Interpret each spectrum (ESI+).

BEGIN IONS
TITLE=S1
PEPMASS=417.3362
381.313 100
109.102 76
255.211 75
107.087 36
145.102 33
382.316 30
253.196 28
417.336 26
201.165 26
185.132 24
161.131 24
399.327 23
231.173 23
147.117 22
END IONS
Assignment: Precursor loses H2O to 399.327. By mass alone: 147.117 C11H15+, 109.102 C8H13+. No confident formula. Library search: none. RT 6.4 min.

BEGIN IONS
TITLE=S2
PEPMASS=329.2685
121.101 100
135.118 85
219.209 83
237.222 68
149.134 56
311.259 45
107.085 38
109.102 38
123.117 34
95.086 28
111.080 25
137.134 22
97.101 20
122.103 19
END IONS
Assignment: Precursor loses H2O to 311.259. By mass alone: 123.117 C9H15+, 121.101 C9H13+, 107.085 C8H11+, 97.101 C7H13+. No confident formula. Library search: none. RT 6.6 min.

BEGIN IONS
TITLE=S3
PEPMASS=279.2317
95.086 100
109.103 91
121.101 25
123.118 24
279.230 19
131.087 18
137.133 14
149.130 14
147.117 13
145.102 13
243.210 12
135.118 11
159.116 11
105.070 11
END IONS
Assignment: Precursor loses 2 H2O to 243.210. By mass alone: 147.117 C11H15+, 137.133 C10H17+, 121.101 C9H13+, 105.070 C8H9+. No confident formula. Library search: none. RT 6.9 min.

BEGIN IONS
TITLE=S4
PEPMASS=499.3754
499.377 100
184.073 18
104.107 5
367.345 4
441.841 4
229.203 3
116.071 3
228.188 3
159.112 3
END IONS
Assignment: By mass alone: 116.071 C5H10NO2+, 104.107 C5H14NO+. Often a marker: 104.107 (choline); isomers are possible. No confident formula. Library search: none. RT 7.0 min.

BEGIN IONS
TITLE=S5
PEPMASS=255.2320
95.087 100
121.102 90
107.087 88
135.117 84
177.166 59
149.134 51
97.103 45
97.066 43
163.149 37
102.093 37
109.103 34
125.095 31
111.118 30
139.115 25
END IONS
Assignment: The ion is C16H31O2+. This scan alone may not settle the call. Some main peaks are unassigned, so the spectrum may be mixed. RT 7.0 min.

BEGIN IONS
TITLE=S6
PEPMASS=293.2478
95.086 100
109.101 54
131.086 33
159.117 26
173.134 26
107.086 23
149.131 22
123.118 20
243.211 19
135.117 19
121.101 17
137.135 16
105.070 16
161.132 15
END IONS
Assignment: Tentatively the lipid FA 18:3 methyl ester (C19H32O2, [M+H]+). RT 7.7 min.
Peak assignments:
- 95.086 C7H11+
- 105.070 C8H9+
- 107.086 C8H11+
- 109.101 C8H13+
- 121.101 C9H13+
- 123.118 C9H15+
- 131.086 C10H11+
- 135.117 C10H15+
- 159.117 C12H15+
- 161.132 C12H17+
- 243.211 C18H27+

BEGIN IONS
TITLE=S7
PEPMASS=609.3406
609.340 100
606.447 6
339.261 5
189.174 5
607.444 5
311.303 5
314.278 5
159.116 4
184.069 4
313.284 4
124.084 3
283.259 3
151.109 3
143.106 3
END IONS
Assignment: Ion formula probably C36H49O8+. This scan alone may not settle the call. RT 8.2 min.

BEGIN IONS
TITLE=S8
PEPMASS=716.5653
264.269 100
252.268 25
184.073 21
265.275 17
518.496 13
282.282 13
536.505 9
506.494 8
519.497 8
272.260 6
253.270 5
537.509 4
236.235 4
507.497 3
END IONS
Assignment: Tentatively the lipid HexCer 34:1;O3 (C40H77NO9, [M+H]+). This scan alone may not settle the call. RT 8.4 min.
Peak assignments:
- 184.073 C9H12O4+•
- 252.268 C17H34N+
- 264.269 C18H34N+
- 506.494 C33H64NO2+
- 536.505 C34H66NO3+

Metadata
Species named by the depositors: Chordata
Mass spectrometer: maXis
Material: feces (bile acid extract)
Method: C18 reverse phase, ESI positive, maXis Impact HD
Extract: methanol (100%)
Animal group: fish
Health: no disease reported
Project: TEST Bile Acids
Accession: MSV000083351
